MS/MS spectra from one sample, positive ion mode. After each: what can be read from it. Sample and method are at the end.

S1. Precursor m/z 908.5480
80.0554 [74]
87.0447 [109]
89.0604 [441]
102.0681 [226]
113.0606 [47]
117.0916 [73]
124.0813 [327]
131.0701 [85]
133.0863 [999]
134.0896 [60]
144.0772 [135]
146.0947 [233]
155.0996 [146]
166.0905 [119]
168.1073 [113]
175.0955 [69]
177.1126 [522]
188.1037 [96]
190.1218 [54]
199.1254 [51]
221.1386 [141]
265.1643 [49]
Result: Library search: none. No formula scored well. Fragments with one fitting formula: 117.0916 C6H13O2+, 89.0604 C4H9O2+, 87.0447 C4H7O2+. Often a marker: 89.0604 (polyethylene glycol unit); isomers are possible. Retention time: 4.8 min.

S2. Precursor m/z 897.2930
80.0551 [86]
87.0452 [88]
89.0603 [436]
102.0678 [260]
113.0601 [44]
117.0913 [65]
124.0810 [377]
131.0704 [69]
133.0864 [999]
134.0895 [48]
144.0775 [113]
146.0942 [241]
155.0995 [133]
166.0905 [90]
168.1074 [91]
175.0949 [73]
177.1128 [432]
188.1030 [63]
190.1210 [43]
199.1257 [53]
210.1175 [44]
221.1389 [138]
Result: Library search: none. No formula scored well. Fragments with one fitting formula: 131.0704 C6H11O3+, 117.0913 C6H13O2+, 89.0603 C4H9O2+. Often a marker: 89.0603 (polyethylene glycol unit); isomers are possible. Retention time: 4.8 min.

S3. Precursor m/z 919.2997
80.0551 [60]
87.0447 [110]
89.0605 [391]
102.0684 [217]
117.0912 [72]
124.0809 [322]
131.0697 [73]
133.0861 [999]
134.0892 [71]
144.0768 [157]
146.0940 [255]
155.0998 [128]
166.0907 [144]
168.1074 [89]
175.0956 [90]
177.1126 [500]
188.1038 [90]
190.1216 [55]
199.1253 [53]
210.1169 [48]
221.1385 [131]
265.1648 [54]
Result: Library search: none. No formula scored well. Fragments with one fitting formula: 117.0912 C6H13O2+, 89.0605 C4H9O2+, 87.0447 C4H7O2+. Often a marker: 89.0605 (polyethylene glycol unit); isomers are possible. Retention time: 4.8 min.

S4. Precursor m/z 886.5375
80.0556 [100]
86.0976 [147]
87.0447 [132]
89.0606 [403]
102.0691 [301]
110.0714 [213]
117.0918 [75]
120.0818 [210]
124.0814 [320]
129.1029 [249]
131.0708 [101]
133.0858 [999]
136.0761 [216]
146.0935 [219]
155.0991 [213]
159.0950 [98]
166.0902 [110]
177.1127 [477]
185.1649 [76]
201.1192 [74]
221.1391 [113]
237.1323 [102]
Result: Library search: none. No formula scored well. Fragments with one fitting formula: 136.0761 C8H10NO+, 131.0708 C6H11O3+, 117.0918 C6H13O2+, 110.0714 C5H8N3+, 87.0447 C4H7O2+. Often a marker: 136.0761 (tyrosine immonium), 110.0714 (histidine immonium); isomers are possible. Retention time: 4.8 min.

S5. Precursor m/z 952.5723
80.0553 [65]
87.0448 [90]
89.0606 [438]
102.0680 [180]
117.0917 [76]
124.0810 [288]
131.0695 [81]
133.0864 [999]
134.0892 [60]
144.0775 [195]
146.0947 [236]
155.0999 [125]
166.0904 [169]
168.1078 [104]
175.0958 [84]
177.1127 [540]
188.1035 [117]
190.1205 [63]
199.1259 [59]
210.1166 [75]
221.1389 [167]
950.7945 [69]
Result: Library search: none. No formula scored well. Fragments with one fitting formula: 117.0917 C6H13O2+, 87.0448 C4H7O2+. Retention time: 4.9 min.

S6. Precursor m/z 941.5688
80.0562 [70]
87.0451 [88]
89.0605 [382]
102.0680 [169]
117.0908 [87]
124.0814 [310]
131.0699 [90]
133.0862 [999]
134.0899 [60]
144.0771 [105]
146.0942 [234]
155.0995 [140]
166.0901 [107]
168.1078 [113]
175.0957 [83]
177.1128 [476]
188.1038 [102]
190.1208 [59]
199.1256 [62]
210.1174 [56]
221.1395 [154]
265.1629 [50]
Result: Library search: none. No formula scored well. Fragments with one fitting formula: 89.0605 C4H9O2+. Often a marker: 89.0605 (polyethylene glycol unit); isomers are possible. Retention time: 4.9 min.

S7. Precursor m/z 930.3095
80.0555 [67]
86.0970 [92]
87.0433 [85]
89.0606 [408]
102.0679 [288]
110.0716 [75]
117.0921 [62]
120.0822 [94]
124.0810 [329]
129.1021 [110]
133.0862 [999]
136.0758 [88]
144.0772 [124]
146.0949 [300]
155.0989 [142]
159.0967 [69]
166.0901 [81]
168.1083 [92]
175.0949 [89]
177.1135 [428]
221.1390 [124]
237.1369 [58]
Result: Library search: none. No formula scored well. Fragments with one fitting formula: 136.0758 C8H10NO+, 110.0716 C5H8N3+, 86.0970 C5H12N+. Retention time: 4.9 min.

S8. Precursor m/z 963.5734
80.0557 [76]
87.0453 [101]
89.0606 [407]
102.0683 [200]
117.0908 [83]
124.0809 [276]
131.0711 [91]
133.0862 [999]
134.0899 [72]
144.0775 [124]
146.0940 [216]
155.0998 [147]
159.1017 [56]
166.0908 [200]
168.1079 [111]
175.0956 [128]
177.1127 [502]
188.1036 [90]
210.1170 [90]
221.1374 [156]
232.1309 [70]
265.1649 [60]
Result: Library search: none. No formula scored well. Fragments with one fitting formula: 131.0711 C6H11O3+. Retention time: 4.9 min.

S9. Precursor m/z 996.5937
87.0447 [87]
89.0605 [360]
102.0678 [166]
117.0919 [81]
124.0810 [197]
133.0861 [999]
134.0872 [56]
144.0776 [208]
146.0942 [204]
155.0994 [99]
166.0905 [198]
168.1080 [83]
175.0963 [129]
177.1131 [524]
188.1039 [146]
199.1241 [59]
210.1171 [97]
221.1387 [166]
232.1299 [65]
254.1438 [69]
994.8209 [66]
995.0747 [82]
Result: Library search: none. No formula scored well. Fragments with one fitting formula: 117.0919 C6H13O2+, 89.0605 C4H9O2+, 87.0447 C4H7O2+. Often a marker: 89.0605 (polyethylene glycol unit); isomers are possible. Retention time: 4.9 min.

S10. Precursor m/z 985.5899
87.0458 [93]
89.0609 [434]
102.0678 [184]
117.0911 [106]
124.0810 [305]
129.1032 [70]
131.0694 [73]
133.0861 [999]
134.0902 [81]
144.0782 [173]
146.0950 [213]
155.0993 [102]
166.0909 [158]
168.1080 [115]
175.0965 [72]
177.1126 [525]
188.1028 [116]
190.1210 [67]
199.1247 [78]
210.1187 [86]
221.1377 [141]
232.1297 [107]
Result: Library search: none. No formula scored well. Fragments with one fitting formula: 117.0911 C6H13O2+. Retention time: 4.9 min.

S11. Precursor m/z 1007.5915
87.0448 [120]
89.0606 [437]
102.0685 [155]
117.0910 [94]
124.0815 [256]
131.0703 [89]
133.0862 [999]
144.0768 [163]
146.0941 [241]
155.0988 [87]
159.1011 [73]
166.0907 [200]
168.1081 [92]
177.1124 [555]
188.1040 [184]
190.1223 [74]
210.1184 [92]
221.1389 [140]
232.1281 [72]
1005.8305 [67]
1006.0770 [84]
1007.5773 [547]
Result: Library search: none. No formula scored well. Fragments with one fitting formula: 131.0703 C6H11O3+, 117.0910 C6H13O2+, 87.0448 C4H7O2+. Retention time: 4.9 min.

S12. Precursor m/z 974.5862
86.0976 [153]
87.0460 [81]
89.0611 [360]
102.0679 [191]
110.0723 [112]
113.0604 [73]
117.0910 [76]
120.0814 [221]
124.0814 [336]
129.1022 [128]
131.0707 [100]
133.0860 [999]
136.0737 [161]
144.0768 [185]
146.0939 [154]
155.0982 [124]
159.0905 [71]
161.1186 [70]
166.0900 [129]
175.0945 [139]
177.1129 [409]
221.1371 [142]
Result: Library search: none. No formula scored well. Fragments with one fitting formula: 131.0707 C6H11O3+, 120.0814 C8H10N+, 113.0604 C6H9O2+. Often a marker: 120.0814 (phenylalanine immonium); isomers are possible. Retention time: 4.9 min.

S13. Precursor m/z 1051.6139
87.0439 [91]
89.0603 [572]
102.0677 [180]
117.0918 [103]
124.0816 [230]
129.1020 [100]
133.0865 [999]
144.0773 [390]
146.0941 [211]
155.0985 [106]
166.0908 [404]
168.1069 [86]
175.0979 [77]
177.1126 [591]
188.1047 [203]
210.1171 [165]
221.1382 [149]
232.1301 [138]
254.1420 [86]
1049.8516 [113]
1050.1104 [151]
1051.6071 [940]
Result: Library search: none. No formula scored well. Fragments with one fitting formula: 117.0918 C6H13O2+, 89.0603 C4H9O2+. Often a marker: 89.0603 (polyethylene glycol unit); isomers are possible. Retention time: 4.9 min.

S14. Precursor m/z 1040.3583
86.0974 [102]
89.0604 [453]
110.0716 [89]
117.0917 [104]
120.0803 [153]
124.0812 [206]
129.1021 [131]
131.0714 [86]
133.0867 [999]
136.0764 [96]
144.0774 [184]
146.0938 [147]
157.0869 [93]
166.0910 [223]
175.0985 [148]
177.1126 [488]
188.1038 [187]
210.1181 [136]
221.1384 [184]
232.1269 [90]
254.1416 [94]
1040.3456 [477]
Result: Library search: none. No formula scored well. Fragments with one fitting formula: 157.0869 C8H13O3+, 136.0764 C8H10NO+, 117.0917 C6H13O2+, 110.0716 C5H8N3+, 89.0604 C4H9O2+. Often a marker: 89.0604 (polyethylene glycol unit); isomers are possible. Retention time: 4.9 min.

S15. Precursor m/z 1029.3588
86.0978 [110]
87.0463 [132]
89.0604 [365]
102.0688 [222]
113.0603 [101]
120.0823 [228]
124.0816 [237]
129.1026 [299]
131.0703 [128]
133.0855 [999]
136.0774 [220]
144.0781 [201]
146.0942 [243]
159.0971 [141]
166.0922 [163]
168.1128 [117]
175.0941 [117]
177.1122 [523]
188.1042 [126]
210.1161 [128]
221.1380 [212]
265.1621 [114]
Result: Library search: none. No formula scored well. Fragments with one fitting formula: 131.0703 C6H11O3+, 113.0603 C6H9O2+, 89.0604 C4H9O2+. Often a marker: 89.0604 (polyethylene glycol unit); isomers are possible. Retention time: 4.9 min.

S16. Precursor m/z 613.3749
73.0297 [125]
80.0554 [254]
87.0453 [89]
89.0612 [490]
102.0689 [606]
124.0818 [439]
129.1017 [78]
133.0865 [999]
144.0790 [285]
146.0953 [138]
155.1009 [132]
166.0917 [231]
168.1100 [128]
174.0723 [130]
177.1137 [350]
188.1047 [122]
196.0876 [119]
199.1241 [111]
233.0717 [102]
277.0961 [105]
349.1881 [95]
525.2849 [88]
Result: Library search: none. No formula scored well. Retention time: 5.0 min.

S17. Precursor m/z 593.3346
124.0764 [65]
180.1023 [999] [C10H14NO2+]
181.1059 [121]
303.1714 [623] [C17H23N2O3+]
304.1736 [117]
343.1667 [148] [C19H23N2O4+]
344.1725 [96]
345.1747 [21]
468.2514 [114] [C26H34N3O5+]
469.2527 [45]
Result: Tentatively Urobilinogen, CCC1=C(C)C(Cc2[nH]c(Cc3[nH]c(CC4NC(=O)C(C)=C4CC)c(C)c3CCC(=O)O)c(CCC(=O)O)c2C)NC1=O (C33H44N4O6, [M+H]+). Likely class: Tetrapyrroles and derivatives. Retention time: 5.1 min.
Ranked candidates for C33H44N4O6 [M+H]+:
Urobilinogen, CCC1=C(C)C(Cc2[nH]c(Cc3[nH]c(CC4NC(=O)C(C)=C4CC)c(C)c3CCC(=O)O)c(CCC(=O)O)c2C)NC1=O 65%
CCC1=C(C)C(Cc2[nH]c(Cc3[nH]c(CC4NC(=O)C(CC)=C4C)c(C)c3CCC(=O)O)c(CCC(=O)O)c2C)NC1=O 6%
not listed 29%

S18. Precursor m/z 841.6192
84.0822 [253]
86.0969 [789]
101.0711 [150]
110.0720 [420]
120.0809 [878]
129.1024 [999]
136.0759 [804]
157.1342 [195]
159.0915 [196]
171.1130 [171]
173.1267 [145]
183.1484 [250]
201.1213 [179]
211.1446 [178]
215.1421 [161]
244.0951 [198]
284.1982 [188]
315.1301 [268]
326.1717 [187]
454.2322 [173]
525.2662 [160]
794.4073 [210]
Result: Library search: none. No formula scored well. Fragments with one fitting formula: 171.1130 C8H15N2O2+, 157.1342 C8H17N2O+, 136.0759 C8H10NO+, 120.0809 C8H10N+, 110.0720 C5H8N3+, 101.0711 C4H9N2O+, 86.0969 C5H12N+. Often a marker: 136.0759 (tyrosine immonium), 120.0809 (phenylalanine immonium), 110.0720 (histidine immonium); isomers are possible. Retention time: 5.2 min.

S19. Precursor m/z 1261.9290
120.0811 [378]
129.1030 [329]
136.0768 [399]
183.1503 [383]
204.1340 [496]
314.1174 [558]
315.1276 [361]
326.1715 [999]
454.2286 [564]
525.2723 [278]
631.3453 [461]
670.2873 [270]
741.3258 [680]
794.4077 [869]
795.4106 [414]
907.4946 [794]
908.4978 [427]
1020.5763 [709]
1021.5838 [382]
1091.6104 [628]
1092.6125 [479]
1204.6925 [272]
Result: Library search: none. No formula scored well. Fragments with one fitting formula: 120.0811 C8H10N+. Often a marker: 120.0811 (phenylalanine immonium); isomers are possible. Retention time: 5.2 min.

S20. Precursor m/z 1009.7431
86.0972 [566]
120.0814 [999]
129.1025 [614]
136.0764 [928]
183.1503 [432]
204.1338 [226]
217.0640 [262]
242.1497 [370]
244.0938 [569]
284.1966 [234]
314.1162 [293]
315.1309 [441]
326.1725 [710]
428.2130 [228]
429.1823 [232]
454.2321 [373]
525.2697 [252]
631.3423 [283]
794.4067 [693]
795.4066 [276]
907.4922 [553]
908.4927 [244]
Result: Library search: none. No formula scored well. Fragments with one fitting formula: 136.0764 C8H10NO+, 120.0814 C8H10N+, 86.0972 C5H12N+. Often a marker: 136.0764 (tyrosine immonium), 120.0814 (phenylalanine immonium), 86.0972 (leucine or isoleucine immonium); isomers are possible. Retention time: 5.2 min.

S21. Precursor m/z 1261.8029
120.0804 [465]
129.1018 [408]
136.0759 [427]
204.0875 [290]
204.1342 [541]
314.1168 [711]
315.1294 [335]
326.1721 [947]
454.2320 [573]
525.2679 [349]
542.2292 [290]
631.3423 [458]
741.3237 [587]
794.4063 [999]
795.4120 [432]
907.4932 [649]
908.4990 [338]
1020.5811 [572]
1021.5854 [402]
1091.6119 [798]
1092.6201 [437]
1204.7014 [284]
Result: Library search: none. No formula scored well. Fragments with one fitting formula: 136.0759 C8H10NO+. Often a marker: 136.0759 (tyrosine immonium); isomers are possible. Retention time: 5.2 min.

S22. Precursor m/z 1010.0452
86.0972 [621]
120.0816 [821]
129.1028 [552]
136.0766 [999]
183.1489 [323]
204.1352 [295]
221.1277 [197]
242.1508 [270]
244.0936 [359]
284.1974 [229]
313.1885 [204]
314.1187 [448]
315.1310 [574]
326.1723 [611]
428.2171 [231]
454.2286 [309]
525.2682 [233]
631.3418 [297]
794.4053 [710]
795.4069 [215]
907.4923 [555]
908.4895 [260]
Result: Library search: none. No formula scored well. Fragments with one fitting formula: 136.0766 C8H10NO+, 120.0816 C8H10N+, 86.0972 C5H12N+. Often a marker: 136.0766 (tyrosine immonium), 120.0816 (phenylalanine immonium), 86.0972 (leucine or isoleucine immonium); isomers are possible. Retention time: 5.2 min.

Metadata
Organism or sample type: Homo sapiens
MS platform: impact
Clinical group: inflammatory bowel disease
Material: intestinal biopsy
